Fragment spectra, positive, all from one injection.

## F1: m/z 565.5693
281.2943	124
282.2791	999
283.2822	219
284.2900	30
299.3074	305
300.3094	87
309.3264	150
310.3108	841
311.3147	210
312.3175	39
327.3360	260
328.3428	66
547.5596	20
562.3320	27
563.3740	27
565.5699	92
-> Best ion formula, uncertain: C36H73N2O2+. This scan alone may not settle the call. Confidence 0.69. Observed at 783 s.
Peak formulas, by exact mass: 282.2791 C18H36NO+; 299.3074 C18H39N2O+; 309.3264 C20H41N2+; 310.3108 C20H40NO+; 565.5699 precursor
Candidates for C36H72N2O2 [M+H]+, with the chance of each: N-[2-(hexadecanoylamino)ethyl]octadecanamide, CCCCCCCCCCCCCCCCCC(=O)NCCNC(=O)CCCCCCCCCCCCCCC: 0.16; N-[4-(hexadecanoylamino)butyl]hexadecanamide, CCCCCCCCCCCCCCCC(=O)NCCCCNC(=O)CCCCCCCCCCCCCCC: 0.10; not listed: 0.74

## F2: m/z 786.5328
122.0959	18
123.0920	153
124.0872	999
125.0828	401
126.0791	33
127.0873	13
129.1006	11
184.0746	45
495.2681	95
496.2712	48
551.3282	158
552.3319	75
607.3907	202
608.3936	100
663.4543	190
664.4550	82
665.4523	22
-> Small ions: 125.0828 C5H9N4+, 124.0872 C6H10N3+, 123.0920 C7H11N2+. Observed at 711 s.

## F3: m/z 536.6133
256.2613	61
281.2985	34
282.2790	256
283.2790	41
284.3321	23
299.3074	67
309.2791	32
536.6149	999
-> Best ion formula, uncertain: C37H78N+. Observed at 727 s.

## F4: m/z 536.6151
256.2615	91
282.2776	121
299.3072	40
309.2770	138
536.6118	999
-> Best ion formula, uncertain: C37H78N+. This scan alone may not settle the call. Observed at 758 s.

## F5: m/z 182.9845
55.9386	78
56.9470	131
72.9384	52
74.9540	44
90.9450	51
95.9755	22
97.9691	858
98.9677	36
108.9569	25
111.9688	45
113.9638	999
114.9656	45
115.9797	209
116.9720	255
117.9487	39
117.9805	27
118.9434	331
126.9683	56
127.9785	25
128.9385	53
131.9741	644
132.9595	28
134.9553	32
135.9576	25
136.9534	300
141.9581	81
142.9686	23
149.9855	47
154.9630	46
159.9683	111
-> Reads as inorganic or metal-containing ion. Confidence 0.80. Observed at 803 s.

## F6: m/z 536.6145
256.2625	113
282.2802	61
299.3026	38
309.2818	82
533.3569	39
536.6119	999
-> Best ion formula, uncertain: C37H78N+. This scan alone may not settle the call. Observed at 760 s.

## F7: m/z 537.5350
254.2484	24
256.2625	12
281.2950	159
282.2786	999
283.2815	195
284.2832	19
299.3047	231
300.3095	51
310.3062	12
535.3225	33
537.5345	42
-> The ion is C34H69N2O2+. Observed at 717 s.

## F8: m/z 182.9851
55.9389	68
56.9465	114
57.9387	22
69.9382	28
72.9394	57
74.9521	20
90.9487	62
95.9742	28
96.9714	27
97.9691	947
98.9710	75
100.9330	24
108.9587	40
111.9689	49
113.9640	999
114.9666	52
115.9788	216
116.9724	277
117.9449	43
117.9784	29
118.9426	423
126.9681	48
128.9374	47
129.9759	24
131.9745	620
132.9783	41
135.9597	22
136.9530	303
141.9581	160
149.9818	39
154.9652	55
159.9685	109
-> Reads as inorganic or metal-containing ion. Confidence 0.80. Observed at 808 s.

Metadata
Source given for the study: food metagenome
Acquired on: maXis
Material: Almonds_NFS
Setting: solid material, frozen
Method: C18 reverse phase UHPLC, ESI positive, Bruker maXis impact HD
Extract: ethanol-water (19:1)
Food category: food_source_plant
Title: GFOP - Food - Beverage - Data set 1
Tags: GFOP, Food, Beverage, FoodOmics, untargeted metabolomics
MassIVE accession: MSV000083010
